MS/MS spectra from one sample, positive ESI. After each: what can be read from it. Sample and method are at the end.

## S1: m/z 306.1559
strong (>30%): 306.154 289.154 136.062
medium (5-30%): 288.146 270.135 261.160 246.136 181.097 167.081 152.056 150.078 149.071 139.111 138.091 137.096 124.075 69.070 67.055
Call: Tentative composition C14H20N5O3+. RT = 2.9 min.
Peak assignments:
- m/z 67.055 C5H7+
- m/z 69.070 C5H9+
- m/z 124.075 C7H10NO+
- m/z 136.062 C5H6N5+
- m/z 137.096 C9H13O+
- m/z 138.091 C8H12NO+
- m/z 139.111 C9H15O+
- m/z 149.071 C8H9N2O+
- m/z 150.078 C6H8N5+
- m/z 152.056 C5H6N5O+
- m/z 167.081 C8H11N2O2+
- m/z 181.097 C9H13N2O2+
- m/z 270.135 C14H16N5O+
- m/z 288.146 C14H18N5O2+
- m/z 306.154 C14H20N5O3+ (precursor)

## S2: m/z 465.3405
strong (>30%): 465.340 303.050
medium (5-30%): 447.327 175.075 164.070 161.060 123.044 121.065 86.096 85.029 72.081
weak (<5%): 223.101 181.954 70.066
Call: By mass alone: 123.044 C7H7O2+, 121.065 C8H9O+, 86.096 C5H12N+, 85.029 C4H5O2+, 72.081 C4H10N+, 70.066 C4H8N+. Formula: undetermined. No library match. RT = 3.0 min

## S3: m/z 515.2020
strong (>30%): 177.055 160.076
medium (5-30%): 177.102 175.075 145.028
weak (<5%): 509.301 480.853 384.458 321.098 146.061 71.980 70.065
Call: Likely formula C26H30N2O9 ([M+H]+, ion C26H31N2O9+). Likely class: Organooxygen compounds. RT = 3.0 min.
Ranked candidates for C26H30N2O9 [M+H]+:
- N-[2-[5-(beta-d-glucosyloxy)-1h-indol-3-yl]ethyl]ferulamid, COc1cc(C=CC(=O)NCCc2c[nH]c3ccc(OC4OC(CO)C(O)C(O)C4O)cc23)ccc1O 0.28
- COc1cc(C=CC(=O)NCCc2c[nH]c3ccc(O)cc23)ccc1OC1OC(CO)C(O)C(O)C1O (in silico) 0.12
- something else 0.60
Peak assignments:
- m/z 145.028 C9H5O2+
- m/z 146.061 C9H8NO+
- m/z 160.076 C10H10NO+
- m/z 175.075 C11H11O2+
- m/z 177.055 C10H9O3+
- m/z 177.102 C10H13N2O+
- m/z 321.098 C16H17O7+

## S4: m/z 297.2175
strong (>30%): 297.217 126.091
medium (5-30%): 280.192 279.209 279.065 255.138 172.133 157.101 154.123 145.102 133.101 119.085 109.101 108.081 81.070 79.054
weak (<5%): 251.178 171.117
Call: Likely formula C16H28N2O3 ([M+H]+, ion C16H29N2O3+). RT = 3.0 min.
Peak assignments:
- m/z 79.054 C6H7+
- m/z 81.070 C6H9+
- m/z 108.081 C7H10N+
- m/z 109.101 C8H13+
- m/z 119.085 C9H11+
- m/z 126.091 C7H12NO+
- m/z 145.102 C11H13+
- m/z 154.123 C9H16NO+
- m/z 157.101 C12H13+
- m/z 171.117 C13H15+
- m/z 172.133 C9H18NO2+
- m/z 297.217 C16H29N2O3+ (precursor)

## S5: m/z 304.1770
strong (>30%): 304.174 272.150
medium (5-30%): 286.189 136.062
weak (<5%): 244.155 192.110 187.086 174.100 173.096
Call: Losses from the precursor: CH4O to 272.150. By mass alone: 136.062 C5H6N5+. Candidate ion formulas, none certain: C15H22N5O2+ (56% of fragment height). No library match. RT = 3.0 min

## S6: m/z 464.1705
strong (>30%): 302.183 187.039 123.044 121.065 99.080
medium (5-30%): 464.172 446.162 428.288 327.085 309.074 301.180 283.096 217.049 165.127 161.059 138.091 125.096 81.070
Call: Tentative composition C26H26NO7+. This scan alone may not settle the call. RT = 3.1 min.
Peak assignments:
- m/z 81.070 C6H9+
- m/z 99.080 C6H11O+
- m/z 121.065 C8H9O+
- m/z 123.044 C7H7O2+
- m/z 125.096 C8H13O+
- m/z 138.091 C8H12NO+
- m/z 161.059 C10H9O2+
- m/z 165.127 C11H17O+
- m/z 187.039 C11H7O3+
- m/z 217.049 C12H9O4+
- m/z 283.096 C17H15O4+
- m/z 327.085 C18H15O6+
- m/z 464.172 C26H26NO7+ (precursor)

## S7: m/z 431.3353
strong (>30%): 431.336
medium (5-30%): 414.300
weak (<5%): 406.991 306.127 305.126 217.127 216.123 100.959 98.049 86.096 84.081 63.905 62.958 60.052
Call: By mass alone: 86.096 C5H12N+, 84.081 C5H10N+. Formula: undetermined. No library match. RT = 3.2 min

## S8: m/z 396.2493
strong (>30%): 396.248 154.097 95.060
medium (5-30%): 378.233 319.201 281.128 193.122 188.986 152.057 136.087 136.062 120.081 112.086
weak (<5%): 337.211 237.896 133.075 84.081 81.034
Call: By mass alone: 154.097 C7H12N3O+, 136.087 C7H10N3+, 136.062 C5H6N5+, 120.081 C8H10N+, 112.086 C5H10N3+, 95.060 C5H7N2+. Candidate ion formulas, none certain: C20H34N3O5+ (61% of fragment height). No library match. RT = 3.3 min

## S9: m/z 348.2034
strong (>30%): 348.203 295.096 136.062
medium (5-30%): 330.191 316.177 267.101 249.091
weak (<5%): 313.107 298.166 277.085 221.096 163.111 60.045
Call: Losses from the precursor: CH4O to 316.177. By mass alone: 136.062 C5H6N5+. Formula: undetermined. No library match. RT = 3.4 min

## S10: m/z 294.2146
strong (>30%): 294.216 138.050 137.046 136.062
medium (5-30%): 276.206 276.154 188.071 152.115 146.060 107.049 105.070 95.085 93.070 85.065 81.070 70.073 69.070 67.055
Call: Tentative composition C18H29O3+. The selected precursor is its M+1 isotope peak. RT = 3.5 min

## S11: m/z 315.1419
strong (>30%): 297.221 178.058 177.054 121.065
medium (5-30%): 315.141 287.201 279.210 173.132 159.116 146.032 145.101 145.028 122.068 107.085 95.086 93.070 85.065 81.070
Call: Ion formula C18H20NO4+; adduct and structure open. The selected precursor is its M+1 isotope peak. RT = 3.5 min

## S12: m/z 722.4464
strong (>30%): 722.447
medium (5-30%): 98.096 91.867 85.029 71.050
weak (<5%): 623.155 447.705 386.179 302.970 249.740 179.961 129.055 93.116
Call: Tentative composition C39H64NO11+. Likely class: Steroids and steroid derivatives. RT = 3.7 min.
Ranked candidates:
- beta2-Solanine, CC1CCC2C(C)C3C(CC4C5CC=C6CC(OC7OC(CO)C(O)C(OC8OC(CO)C(O)C(O)C8O)C7O)CCC6(C)C5CCC43C)N2C1 as [M+H]+ 0.22
- CC1CCC2(OC1)OC1CC3C4CC=C5CC(OC6OC7COC(C6O)C7OC6OC(C)C(O)C(O)C6O)CCC5(C)C4CCC3(C)C1C2C as [M+NH4]+ 0.05
- something else 0.73
Peak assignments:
- m/z 71.050 C4H7O+
- m/z 85.029 C4H5O2+
- m/z 98.096 C6H12N+
- m/z 129.055 C6H9O3+
- m/z 386.179 C18H28NO8+
- m/z 722.447 C39H64NO11+ (precursor)

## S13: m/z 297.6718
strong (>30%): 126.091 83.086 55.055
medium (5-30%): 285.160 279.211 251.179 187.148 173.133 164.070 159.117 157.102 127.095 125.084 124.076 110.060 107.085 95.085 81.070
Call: By mass alone: 95.085 C7H11+, 83.086 C6H11+, 81.070 C6H9+. Formula: undetermined. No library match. RT = 3.9 min

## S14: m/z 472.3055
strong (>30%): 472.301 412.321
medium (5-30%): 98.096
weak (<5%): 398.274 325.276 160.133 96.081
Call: Candidate ion formulas, none certain: C28H42NO5+ (83% of fragment height). If C28H42NO5+: fragments: 98.096 C6H12N+, 96.081 C6H10N+. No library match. RT = 4.2 min

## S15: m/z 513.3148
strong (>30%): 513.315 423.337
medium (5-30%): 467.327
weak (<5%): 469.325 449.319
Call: Candidate ion formulas, none certain: C30H45N2O3S+ (67% of fragment height). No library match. RT = 4.3 min

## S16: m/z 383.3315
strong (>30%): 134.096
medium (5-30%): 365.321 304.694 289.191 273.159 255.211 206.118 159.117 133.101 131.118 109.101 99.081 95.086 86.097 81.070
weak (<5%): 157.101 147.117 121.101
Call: Losses from the precursor: H2O to 365.321. By mass alone: 159.117 C12H15+, 134.096 C9H12N+, 131.118 C6H15N2O+, 109.101 C8H13+, 99.081 C6H11O+, 95.086 C7H11+, 86.097 C5H12N+, 81.070 C6H9+. Formula: undetermined. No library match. RT = 4.3 min

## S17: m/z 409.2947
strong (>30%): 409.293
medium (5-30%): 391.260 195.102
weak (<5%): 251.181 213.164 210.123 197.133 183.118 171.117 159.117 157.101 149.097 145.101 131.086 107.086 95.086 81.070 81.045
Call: By mass alone: 171.117 C13H15+, 159.117 C12H15+, 157.101 C12H13+, 145.101 C11H13+, 107.086 C8H11+, 95.086 C7H11+, 81.070 C6H9+, 81.045 C4H5N2+. Formula: undetermined. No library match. RT = 4.4 min

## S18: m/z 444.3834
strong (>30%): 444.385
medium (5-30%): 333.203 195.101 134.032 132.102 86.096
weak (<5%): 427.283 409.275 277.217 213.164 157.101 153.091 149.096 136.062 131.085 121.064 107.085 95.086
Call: By mass alone: 157.101 C12H13+, 153.091 C9H13O2+, 149.096 C10H13O+, 136.062 C5H6N5+, 132.102 C6H14NO2+, 131.085 C10H11+, 121.064 C8H9O+, 107.085 C8H11+, 95.086 C7H11+, 86.096 C5H12N+. Formula: undetermined. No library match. RT = 4.4 min

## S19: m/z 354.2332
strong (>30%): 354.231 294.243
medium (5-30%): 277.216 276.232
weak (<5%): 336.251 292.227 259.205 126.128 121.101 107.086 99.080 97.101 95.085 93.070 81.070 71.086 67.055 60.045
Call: By mass alone: 126.128 C8H16N+, 107.086 C8H11+, 99.080 C6H11O+, 97.101 C7H13+, 95.085 C7H11+, 93.070 C7H9+, 81.070 C6H9+, 71.086 C5H11+, 67.055 C5H7+, 60.045 C2H6NO+. Formula: undetermined. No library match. RT = 4.5 min

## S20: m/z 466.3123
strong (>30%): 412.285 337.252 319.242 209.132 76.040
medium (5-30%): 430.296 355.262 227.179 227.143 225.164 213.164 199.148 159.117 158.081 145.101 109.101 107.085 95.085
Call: By mass alone: 159.117 C12H15+, 158.081 C7H12NO3+, 145.101 C11H13+, 109.101 C8H13+, 107.085 C8H11+, 95.085 C7H11+, 76.040 C2H6NO2+. Formula: undetermined. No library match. RT = 4.5 min

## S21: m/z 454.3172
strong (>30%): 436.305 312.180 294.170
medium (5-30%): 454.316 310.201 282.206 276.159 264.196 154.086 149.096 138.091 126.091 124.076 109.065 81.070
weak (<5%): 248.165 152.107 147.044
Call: Candidate ion formulas, none certain: C25H44NO6+ (87% of fragment height). The first would be C25H43NO6 as [M+H]+. If C25H44NO6+: fragments: 436.305 C25H42NO5+, 312.180 C16H26NO5+, 310.201 C17H28NO4+, 294.170 C16H24NO4+, 282.206 C16H28NO3+, 264.196 C16H26NO2+, 248.165 C15H22NO2+, 154.086 C8H12NO2+, 152.107 C9H14NO+, 149.096 C10H13O+, 147.044 C9H7O2+, 138.091 C8H12NO+, 126.091 C7H12NO+, 124.076 C7H10NO+, 109.065 C7H9O+, 81.070 C6H9+. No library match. RT = 4.7 min

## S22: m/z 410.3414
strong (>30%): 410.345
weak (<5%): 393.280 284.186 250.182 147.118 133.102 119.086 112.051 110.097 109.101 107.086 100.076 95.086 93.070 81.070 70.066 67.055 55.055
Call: By mass alone: 112.051 C4H6N3O+, 110.097 C7H12N+, 109.101 C8H13+, 107.086 C8H11+, 100.076 C5H10NO+, 95.086 C7H11+, 93.070 C7H9+, 81.070 C6H9+, 70.066 C4H8N+, 67.055 C5H7+. Formula: undetermined. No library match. RT = 4.8 min

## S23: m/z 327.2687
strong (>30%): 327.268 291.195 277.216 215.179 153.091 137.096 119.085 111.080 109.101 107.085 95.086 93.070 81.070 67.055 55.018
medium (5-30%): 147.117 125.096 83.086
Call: Tentative composition C23H35O+. This scan alone may not settle the call. RT = 5.2 min.
Peak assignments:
- m/z 55.018 C3H3O+
- m/z 67.055 C5H7+
- m/z 81.070 C6H9+
- m/z 83.086 C6H11+
- m/z 93.070 C7H9+
- m/z 95.086 C7H11+
- m/z 107.085 C8H11+
- m/z 109.101 C8H13+
- m/z 111.080 C7H11O+
- m/z 119.085 C9H11+
- m/z 125.096 C8H13O+
- m/z 137.096 C9H13O+
- m/z 215.179 C16H23+
- m/z 327.268 C23H35O+ (precursor)

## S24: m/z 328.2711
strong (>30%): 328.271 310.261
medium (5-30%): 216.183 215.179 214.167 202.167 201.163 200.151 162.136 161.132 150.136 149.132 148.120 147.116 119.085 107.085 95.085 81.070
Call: Tentative composition C23H35O+. The selected precursor is its M+1 isotope peak. RT = 5.3 min

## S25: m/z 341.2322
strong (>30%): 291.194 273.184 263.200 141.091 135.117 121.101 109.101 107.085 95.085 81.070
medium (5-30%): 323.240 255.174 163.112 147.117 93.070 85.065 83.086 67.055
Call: Ion formula C19H33O5+; adduct and structure open. This ion alone may not settle the call. RT = 5.9 min.
Peak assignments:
- m/z 67.055 C5H7+
- m/z 81.070 C6H9+
- m/z 83.086 C6H11+
- m/z 85.065 C5H9O+
- m/z 93.070 C7H9+
- m/z 95.085 C7H11+
- m/z 107.085 C8H11+
- m/z 109.101 C8H13+
- m/z 141.091 C8H13O2+
- m/z 163.112 C11H15O+
- m/z 255.174 C18H23O+
- m/z 263.200 C17H27O2+
- m/z 273.184 C18H25O2+

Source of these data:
Source given for the study: environmental samples
Acquired on: Q Exactive
Sample: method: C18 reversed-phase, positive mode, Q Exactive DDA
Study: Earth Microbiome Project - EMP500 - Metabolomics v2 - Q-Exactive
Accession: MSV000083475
